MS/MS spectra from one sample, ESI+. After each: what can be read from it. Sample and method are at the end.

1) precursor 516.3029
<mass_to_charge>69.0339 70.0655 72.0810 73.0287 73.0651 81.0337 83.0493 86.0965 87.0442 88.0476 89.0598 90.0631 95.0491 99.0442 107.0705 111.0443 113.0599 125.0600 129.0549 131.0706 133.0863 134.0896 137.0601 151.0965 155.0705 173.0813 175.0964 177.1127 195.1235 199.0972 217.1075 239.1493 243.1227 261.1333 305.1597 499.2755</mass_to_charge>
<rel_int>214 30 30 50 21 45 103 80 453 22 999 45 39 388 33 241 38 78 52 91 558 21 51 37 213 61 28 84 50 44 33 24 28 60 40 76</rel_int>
<ann>"C4H5O+" "" "" "C3H5O2+" "" "C5H5O+" "C5H7O+" "" "C4H7O2+" "" "C4H9O2+" "" "" "C5H7O2+" "" "C6H7O2+" "" "C7H9O2+" "C6H9O3+" "C6H11O3+" "C6H13O3+" "" "C8H9O2+" "" "C8H11O3+" "C8H13O4+" "" "C8H17O4+" "C8H19O5+" "C10H15O4+" "" "" "" "C12H21O6+" "" "C22H43O12+"</ann>
Interpretation: Tentative composition C22H46NO12+. Confidence 0.69. RT = 155 s.
Structure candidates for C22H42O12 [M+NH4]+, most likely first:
OCCOCCOCCOCCOC1COC2C(OCCOCCOCCOCCO)COC12 0.28
O=C(CCCCC(=O)OCCOCCOCCOCCO)OCCOCCOCCOCCO 0.06
OCCOCCOCCOCCOCCOC1COC2C(OCCOCCOCCO)COC12 (in silico) 0.03
other 0.63

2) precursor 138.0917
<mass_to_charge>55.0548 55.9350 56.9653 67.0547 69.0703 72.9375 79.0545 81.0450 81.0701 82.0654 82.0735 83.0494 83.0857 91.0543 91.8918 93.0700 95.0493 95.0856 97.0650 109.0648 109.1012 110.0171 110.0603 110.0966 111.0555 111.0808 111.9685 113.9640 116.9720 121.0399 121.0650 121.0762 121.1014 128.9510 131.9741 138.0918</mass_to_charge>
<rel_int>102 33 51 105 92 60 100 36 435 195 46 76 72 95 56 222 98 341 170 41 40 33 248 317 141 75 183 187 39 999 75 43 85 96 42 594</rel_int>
<ann>"C4H7+" "" "" "C5H7+" "C5H9+" "" "C6H7+" "" "C6H9+" "C5H8N+" "" "C5H7O+" "C6H11+" "C7H7+" "" "C7H9+" "C6H7O+" "C7H11+" "C6H9O+" "C7H9O+" "" "" "C6H8NO+" "C7H12N+" "" "C7H11O+" "" "" "" "" "C8H9O+" "" "" "" "" "C8H12NO+ (precursor)"</ann>
Interpretation: Tentative composition C8H12NO+. Confidence 0.78. RT = 155 s

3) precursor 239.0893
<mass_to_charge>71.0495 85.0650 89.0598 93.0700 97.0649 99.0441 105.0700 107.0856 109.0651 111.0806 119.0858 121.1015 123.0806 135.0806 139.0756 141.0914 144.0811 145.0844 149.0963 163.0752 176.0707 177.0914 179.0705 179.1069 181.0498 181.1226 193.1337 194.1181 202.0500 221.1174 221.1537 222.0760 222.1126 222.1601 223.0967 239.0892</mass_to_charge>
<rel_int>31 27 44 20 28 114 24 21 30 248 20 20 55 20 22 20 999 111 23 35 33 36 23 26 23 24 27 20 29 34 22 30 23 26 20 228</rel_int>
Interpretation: Tentative composition C10H16NaO5+. This ion alone may not settle the call. Some main peaks are unassigned, so the spectrum may be mixed. RT = 155 s

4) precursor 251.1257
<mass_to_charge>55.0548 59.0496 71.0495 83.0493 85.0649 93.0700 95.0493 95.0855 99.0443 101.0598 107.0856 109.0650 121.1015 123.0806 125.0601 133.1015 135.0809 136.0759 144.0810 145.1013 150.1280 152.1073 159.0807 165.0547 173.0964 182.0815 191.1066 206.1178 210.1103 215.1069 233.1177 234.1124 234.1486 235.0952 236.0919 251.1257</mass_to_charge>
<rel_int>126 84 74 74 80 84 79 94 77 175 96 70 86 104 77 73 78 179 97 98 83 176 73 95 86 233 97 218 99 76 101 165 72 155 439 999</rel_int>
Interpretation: Tentative composition C12H20NaO4+. A better scan would help confirm this. RT = 155 s

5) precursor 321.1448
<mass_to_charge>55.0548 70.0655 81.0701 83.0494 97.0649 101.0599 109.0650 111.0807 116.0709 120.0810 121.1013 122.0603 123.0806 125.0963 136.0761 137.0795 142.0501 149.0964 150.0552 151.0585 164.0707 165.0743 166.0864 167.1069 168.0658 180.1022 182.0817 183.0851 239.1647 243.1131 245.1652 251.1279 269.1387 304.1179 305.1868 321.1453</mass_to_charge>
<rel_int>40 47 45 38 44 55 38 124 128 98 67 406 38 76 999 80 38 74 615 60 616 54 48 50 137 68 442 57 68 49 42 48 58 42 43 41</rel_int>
<ann>"" "C4H8N+" "C6H9+" "" "C6H9O+" "C5H9O2+" "" "C7H11O+" "C5H10NO2+" "C8H10N+" "C9H13+" "C7H8NO+" "" "C8H13O+" "C8H10NO+" "" "" "C10H13O+" "C8H8NO2+" "" "C9H10NO2+" "" "C9H12NO2+" "C10H15O2+" "C8H10NO3+" "C10H14NO2+" "C9H12NO3+" "" "" "C14H15N2O2+" "" "C14H19O4+" "" "C16H18NO5+" "" "C16H21N2O5+ (precursor)"</ann>
Interpretation: C16H21N2O5+; most likely C16H20N2O5 as [M+H]+. No structure assigned. A better scan would help confirm this. Confidence 0.88. RT = 154 s

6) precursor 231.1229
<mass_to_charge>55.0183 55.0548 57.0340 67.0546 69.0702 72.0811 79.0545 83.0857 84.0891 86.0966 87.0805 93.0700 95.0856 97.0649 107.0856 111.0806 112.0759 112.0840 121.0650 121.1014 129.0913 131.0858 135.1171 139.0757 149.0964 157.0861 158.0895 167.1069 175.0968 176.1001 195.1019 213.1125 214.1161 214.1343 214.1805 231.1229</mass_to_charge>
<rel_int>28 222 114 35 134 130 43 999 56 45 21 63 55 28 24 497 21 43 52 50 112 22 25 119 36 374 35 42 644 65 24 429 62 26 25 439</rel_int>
<ann>"" "C4H7+" "C3H5O+" "" "C5H9+" "" "C6H7+" "C6H11+" "" "" "" "C7H9+" "C7H11+" "" "" "C7H11O+" "" "" "C8H9O+" "C9H13+" "C7H13O2+" "" "" "C8H11O2+" "" "C8H13O3+" "" "C10H15O2+" "C8H15O4+" "" "" "C11H17O4+" "" "" "" "C11H19O5+ (precursor)"</ann>
Interpretation: C11H19O5+; most likely C11H18O5 as [M+H]+. No structure assigned. Confidence 0.88. RT = 157 s.
Structure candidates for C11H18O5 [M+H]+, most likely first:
8-(oxiran-2-ylmethoxy)-8-oxooctanoic acid, O=C(O)CCCCCCC(=O)OCC1CO1 0.28
other 0.72

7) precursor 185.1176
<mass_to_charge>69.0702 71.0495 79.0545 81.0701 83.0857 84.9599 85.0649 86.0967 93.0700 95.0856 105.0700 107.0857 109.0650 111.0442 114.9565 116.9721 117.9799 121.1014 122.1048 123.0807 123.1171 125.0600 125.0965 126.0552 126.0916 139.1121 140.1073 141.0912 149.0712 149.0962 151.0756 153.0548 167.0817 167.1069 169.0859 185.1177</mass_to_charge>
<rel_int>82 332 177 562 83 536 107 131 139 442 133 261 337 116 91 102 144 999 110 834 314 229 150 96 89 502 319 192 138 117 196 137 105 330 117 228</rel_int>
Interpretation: Losses from the precursor: H2O to 167.1069, CH2O2 to 139.1121, C2H4O2 to 125.0965, CH2O2 + H2O to 121.1014. By mass alone: 141.0912 C8H13O2+, 140.1073 C8H14NO+, 139.1121 C9H15O+, 126.0916 C7H12NO+, 126.0552 C6H8NO2+, 125.0965 C8H13O+, 125.0600 C7H9O2+, 123.1171 C9H15+, 123.0807 C8H11O+, 121.1014 C9H13+, 111.0442 C6H7O2+, 109.0650 C7H9O+, 107.0857 C8H11+, 95.0856 C7H11+, 93.0700 C7H9+, 85.0649 C5H9O+, 83.0857 C6H11+, 81.0701 C6H9+, 79.0545 C6H7+, 71.0495 C4H7O+, 69.0702 C5H9+. Formula: undetermined. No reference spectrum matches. RT = 153 s

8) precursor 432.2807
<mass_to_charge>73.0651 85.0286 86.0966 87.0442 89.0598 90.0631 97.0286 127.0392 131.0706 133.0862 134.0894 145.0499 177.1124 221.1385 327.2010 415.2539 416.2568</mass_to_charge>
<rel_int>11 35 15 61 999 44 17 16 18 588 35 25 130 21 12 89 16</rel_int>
<ann>"" "" "" "C4H7O2+" "C4H9O2+ (*CCOCCO)" "" "" "" "" "C6H13O3+ (*CCOCCOCCO)" "" "" "C8H17O4+ (*CCOCCOCCOCCO)" "" "" "C18H39O10+" ""</ann>
Interpretation: [M+NH4]+ of C18H38O10, probably Nonaethylene glycol, OCCOCCOCCOCCOCCOCCOCCOCCOCCO. Confidence 0.87. RT = 151 s.
Structure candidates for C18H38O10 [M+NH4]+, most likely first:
Nonaethylene glycol, OCCOCCOCCOCCOCCOCCOCCOCCOCCO 0.87
other 0.13

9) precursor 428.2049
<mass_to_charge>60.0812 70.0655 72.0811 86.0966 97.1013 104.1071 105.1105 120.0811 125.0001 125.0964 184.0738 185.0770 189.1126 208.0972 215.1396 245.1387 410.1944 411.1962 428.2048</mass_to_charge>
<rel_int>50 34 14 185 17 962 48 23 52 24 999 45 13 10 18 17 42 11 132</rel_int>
<ann>"C3H10N+" "" "" "C5H12N+" "" "C5H14NO+" "" "" "C2H6O4P+" "" "C5H15NO4P+" "" "" "" "" "" "C17H33NO8P+" "" "C17H35NO9P+ (precursor)"</ann>
Interpretation: Likely the lipid LPC 9:1;O2 (C17H34NO9P, [M+H]+). Confidence 0.78. RT = 156 s

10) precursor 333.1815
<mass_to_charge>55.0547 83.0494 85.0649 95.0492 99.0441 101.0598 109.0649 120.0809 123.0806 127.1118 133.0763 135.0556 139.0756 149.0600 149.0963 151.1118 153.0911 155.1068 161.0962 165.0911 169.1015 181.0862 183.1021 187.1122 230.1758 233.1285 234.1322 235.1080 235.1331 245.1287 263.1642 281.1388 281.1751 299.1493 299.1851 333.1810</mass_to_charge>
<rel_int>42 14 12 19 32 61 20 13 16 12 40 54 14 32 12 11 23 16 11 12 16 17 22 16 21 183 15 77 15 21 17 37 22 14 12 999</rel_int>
<ann>"C4H7+" "C5H7O+" "C5H9O+" "C6H7O+" "C5H7O2+" "C5H9O2+" "C7H9O+" "C8H10N+" "C8H11O+" "C8H15O+" "C8H9N2+" "C7H7N2O+" "C8H11O2+" "C9H9O2+" "C10H13O+" "C10H15O+" "C9H13O2+" "C9H15O2+" "C11H13O+" "C10H13O2+" "C13H13+" "C10H13O3+" "C10H15O3+" "C13H15O+" "" "C13H17N2O2+" "" "C12H15N2O3+" "" "C14H17N2O2+" "C16H23O3+" "" "" "" "" "C18H25N2O4+ (precursor)"</ann>
Interpretation: C18H25N2O4+; most likely C18H24N2O4 as [M+H]+. No structure assigned. A better scan would help confirm this. Confidence 0.77. RT = 151 s

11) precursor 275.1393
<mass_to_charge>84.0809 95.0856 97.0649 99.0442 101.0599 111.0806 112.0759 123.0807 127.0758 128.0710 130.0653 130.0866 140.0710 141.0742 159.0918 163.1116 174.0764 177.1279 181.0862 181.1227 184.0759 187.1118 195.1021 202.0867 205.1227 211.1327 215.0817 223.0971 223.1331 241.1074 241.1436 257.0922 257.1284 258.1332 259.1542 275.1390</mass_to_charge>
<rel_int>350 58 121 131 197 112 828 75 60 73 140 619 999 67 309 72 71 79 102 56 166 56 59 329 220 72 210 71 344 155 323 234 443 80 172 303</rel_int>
<ann>"C5H10N+" "C7H11+" "C6H9O+" "C5H7O2+" "C5H9O2+" "C7H11O+" "C6H10NO+" "C8H11O+" "C7H11O2+" "C6H10NO2+" "C9H8N+" "C6H12NO2+" "C7H10NO2+" "" "C10H11N2+" "C11H15O+" "" "C12H17O+" "C10H13O3+" "C11H17O2+" "C12H10NO+" "C13H15O+" "C11H15O3+" "C12H12NO2+" "C13H17O2+" "" "C12H11N2O2+" "" "" "" "" "" "C15H17N2O2+" "" "" "C15H19N2O3+ (precursor)"</ann>
Interpretation: C15H19N2O3+; most likely C15H18N2O3 as [M+H]+. No structure assigned. A better scan would help confirm this. Confidence 0.88. RT = 149 s

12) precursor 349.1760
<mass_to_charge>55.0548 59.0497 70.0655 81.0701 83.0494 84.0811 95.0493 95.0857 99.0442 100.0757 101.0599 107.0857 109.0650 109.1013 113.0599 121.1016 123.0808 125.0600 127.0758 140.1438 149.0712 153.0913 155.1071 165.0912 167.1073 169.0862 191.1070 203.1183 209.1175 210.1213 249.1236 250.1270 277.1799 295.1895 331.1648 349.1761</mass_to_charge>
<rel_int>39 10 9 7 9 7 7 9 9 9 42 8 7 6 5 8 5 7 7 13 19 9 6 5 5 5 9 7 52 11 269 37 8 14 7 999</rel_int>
<ann>"C4H7+" "" "" "" "" "" "" "" "" "" "C5H9O2+" "" "" "" "" "" "" "" "" "C9H18N+" "C8H9N2O+" "" "" "" "" "" "" "" "C12H17O3+" "" "C13H17N2O3+" "" "" "" "" "C18H25N2O5+ (precursor)"</ann>
Interpretation: C18H25N2O5+; most likely C18H24N2O5 as [M+H]+. No structure assigned. A better scan would help confirm this. Confidence 0.77. RT = 155 s

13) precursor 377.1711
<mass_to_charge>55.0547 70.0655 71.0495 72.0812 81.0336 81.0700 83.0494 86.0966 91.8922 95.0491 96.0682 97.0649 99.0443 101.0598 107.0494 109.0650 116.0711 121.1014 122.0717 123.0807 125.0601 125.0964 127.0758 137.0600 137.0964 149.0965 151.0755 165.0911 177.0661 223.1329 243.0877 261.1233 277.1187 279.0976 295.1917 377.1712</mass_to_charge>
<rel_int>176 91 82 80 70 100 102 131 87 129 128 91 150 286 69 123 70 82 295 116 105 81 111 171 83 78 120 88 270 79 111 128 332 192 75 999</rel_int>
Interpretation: By mass alone: 149.0965 C10H13O+, 137.0964 C9H13O+, 127.0758 C7H11O2+, 125.0964 C8H13O+, 125.0601 C7H9O2+, 123.0807 C8H11O+, 122.0717 C6H8N3+, 121.1014 C9H13+, 116.0711 C5H10NO2+, 109.0650 C7H9O+, 107.0494 C7H7O+, 101.0598 C5H9O2+, 99.0443 C5H7O2+, 97.0649 C6H9O+, 95.0491 C6H7O+, 86.0966 C5H12N+, 83.0494 C5H7O+, 81.0700 C6H9+, 81.0336 C5H5O+, 72.0812 C4H10N+, 71.0495 C4H7O+, 70.0655 C4H8N+, 55.0547 C4H7+. Formula: undetermined. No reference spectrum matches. RT = 151 s

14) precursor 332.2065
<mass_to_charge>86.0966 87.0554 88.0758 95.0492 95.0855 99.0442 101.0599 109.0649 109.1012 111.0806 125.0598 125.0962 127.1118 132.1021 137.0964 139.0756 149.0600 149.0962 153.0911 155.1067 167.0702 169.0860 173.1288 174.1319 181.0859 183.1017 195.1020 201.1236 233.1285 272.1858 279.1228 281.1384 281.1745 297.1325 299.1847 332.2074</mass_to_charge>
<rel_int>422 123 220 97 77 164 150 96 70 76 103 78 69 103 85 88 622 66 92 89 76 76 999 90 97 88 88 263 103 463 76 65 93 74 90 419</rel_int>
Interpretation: Losses from the precursor: C2H4O2 to 272.1858. By mass alone: 173.1288 C8H17N2O2+, 155.1067 C9H15O2+, 137.0964 C9H13O+, 132.1021 C6H14NO2+, 127.1118 C8H15O+, 125.0962 C8H13O+, 125.0598 C7H9O2+, 111.0806 C7H11O+, 109.1012 C8H13+, 109.0649 C7H9O+, 101.0599 C5H9O2+, 99.0442 C5H7O2+, 95.0855 C7H11+, 95.0492 C6H7O+, 88.0758 C4H10NO+, 87.0554 C3H7N2O+, 86.0966 C5H12N+. Formula: undetermined. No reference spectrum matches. RT = 157 s

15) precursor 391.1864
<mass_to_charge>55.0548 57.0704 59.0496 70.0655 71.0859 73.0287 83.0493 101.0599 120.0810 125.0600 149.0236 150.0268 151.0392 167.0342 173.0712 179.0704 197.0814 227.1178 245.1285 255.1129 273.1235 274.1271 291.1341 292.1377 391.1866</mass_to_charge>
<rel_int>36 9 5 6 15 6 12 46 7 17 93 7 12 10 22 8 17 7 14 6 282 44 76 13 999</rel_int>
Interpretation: Formula candidates: C20H27N2O6+ 0.67. Assuming C20H27N2O6+: fragments: 291.1341 C15H19N2O4+, 273.1235 C15H17N2O3+, 245.1285 C14H17N2O2+, 197.0814 C10H13O4+, 173.0712 C10H9N2O+, 151.0392 C8H7O3+, 149.0236 C8H5O3+, 125.0600 C7H9O2+, 101.0599 C5H9O2+, 83.0493 C5H7O+, 71.0859 C5H11+, 55.0548 C4H7+. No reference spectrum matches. RT = 153 s

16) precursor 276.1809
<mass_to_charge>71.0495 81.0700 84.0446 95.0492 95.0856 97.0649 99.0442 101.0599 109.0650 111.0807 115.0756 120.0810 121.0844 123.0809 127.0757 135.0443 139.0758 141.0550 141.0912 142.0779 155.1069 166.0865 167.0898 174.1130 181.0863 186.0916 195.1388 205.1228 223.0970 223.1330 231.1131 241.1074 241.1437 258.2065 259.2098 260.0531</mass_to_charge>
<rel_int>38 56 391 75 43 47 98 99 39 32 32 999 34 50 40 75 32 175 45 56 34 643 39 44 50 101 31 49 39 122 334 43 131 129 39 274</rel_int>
<ann>"" "C6H9+" "" "C6H7O+" "C7H11+" "C6H9O+" "C5H7O2+" "C5H9O2+" "" "" "" "" "" "C8H11O+" "" "C8H7O2+" "" "C7H9O3+" "C8H13O2+" "" "" "" "" "C8H16NO3+" "C10H13O3+" "" "" "C13H17O2+" "" "C13H19O3+" "" "" "C13H21O4+" "" "" ""</ann>
Interpretation: Tentative composition C13H26NO5+. A better scan would help confirm this. Confidence 0.85. RT = 156 s

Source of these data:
Organism or sample type: Homo sapiens
Mass spectrometer: Q Exactive
Study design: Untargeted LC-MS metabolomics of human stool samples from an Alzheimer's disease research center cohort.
Sample: material: stool
Dataset: U19 Stanford ADRC Samples
Tags: metabolomics, stool samples
Accession: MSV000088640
